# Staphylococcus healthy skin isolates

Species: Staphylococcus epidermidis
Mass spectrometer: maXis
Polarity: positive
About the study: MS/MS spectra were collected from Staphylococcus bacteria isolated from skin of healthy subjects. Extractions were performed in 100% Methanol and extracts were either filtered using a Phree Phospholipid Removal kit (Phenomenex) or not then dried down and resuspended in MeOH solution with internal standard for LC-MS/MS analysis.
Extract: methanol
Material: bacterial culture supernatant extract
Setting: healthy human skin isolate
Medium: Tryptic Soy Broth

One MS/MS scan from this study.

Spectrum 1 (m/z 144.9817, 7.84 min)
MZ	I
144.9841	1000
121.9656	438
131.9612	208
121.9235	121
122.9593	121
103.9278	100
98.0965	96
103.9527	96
Tentative composition C5H2N2NaS+. This scan alone may not settle the call.
